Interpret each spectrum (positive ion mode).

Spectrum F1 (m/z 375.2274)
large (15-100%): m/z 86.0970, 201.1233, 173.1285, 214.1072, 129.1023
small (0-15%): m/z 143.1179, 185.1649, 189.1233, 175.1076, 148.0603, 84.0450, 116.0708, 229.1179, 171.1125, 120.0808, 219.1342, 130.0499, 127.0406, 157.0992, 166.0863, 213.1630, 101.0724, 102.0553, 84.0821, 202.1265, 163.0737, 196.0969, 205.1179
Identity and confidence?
Ranked ion formulas (unconfirmed): C21H31N2O4+ (score 0.72, explains 93%). The first would be C21H30N2O4 as [M+H]+. If C21H31N2O4+: main product ions: 229.1179 C10H17N2O4+, 219.1342 C9H19N2O4+, 214.1072 C10H16NO4+, 213.1630 C16H21+, 205.1179 C8H17N2O4+, 201.1233 C9H17N2O3+, 196.0969 C10H14NO3+, 189.1233 C8H17N2O3+, 185.1649 C10H21N2O+, 175.1076 C7H15N2O3+, 173.1285 C8H17N2O2+, 171.1125 C8H15N2O2+, 166.0863 C9H12NO2+, 148.0603 C5H10NO4+, 143.1179 C7H15N2O+, 130.0499 C5H8NO3+, 129.1023 C6H13N2O+, 120.0808 C8H10N+, 116.0708 C5H10NO2+, 102.0553 C4H8NO2+, 86.0970 C5H12N+, 84.0450 C4H6NO+. It comes off at 0.6 min.

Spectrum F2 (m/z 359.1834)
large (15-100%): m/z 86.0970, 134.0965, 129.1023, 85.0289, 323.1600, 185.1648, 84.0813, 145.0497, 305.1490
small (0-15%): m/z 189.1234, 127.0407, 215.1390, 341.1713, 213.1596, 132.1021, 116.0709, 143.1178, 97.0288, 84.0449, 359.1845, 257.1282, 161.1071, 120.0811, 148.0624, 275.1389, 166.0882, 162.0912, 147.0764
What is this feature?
Small ions: 161.1071 C10H13N2+, 147.0764 C5H11N2O3+, 134.0965 C9H12N+, 132.1021 C6H14NO2+, 129.1023 C6H13N2O+, 120.0811 C8H10N+, 116.0709 C5H10NO2+, 97.0288 C5H5O2+, 86.0970 C5H12N+, 85.0289 C4H5O2+, 84.0813 C5H10N+, 84.0449 C4H6NO+. Commonly read as 86.0970 (leucine or isoleucine immonium), 84.0813 (lysine or pipecolate immonium), though other structures fit. It comes off at 0.7 min.

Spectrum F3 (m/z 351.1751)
large (15-100%): m/z 267.1337 [C13H19N2O4+ loss of CH8O4], 221.1283 [C12H17N2O2+], 86.0969 [C5H12N+], 136.0757 [C8H10NO+], 315.1549 [C14H23N2O6+ loss of 2 H2O], 268.1373
small (0-15%): m/z 120.0810 [C8H10N+], 189.1235 [C8H17N2O3+], 84.0449 [C4H6NO+], 235.1479, 129.1023 [C6H13N2O+], 108.0460, 84.0813 [C5H10N+], 143.1179 [C7H15N2O+], 132.1019 [C6H14NO2+], 130.0500 [C5H8NO3+], 297.1445 [C14H21N2O5+ loss of 3 H2O], 140.0707 [C7H10NO2+], 127.0391 [C6H7O3+], 316.1595, 85.0292 [C4H5O2+], 116.0708 [C5H10NO2+], 85.0402 [C3H5N2O+], 166.0886, 97.0298, 102.0553 [C4H8NO2+], 81.0342 [C5H5O+], 220.1226
Best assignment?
C14H27N2O8+; most likely C14H26N2O8 as [M+H]+. No structure assigned. Confidence 0.83. It comes off at 0.7 min.
Ranked candidates for C14H26N2O8 [M+H]+: CC(C)CC(NC(=O)CNCC(=O)C(O)C(O)C(O)CO)C(=O)O (in silico) (10%); CCC(C)C(NC(=O)CNCC(=O)C(O)C(O)C(O)CO)C(=O)O (in silico) (3%); none of these (87%)

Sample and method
Listed for the study as a whole: Homo sapiens, environmental samples
Instrument: Orbitrap (Q-Exactive)
Study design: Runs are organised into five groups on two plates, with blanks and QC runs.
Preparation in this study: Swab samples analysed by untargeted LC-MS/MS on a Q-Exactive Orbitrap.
Material: swab
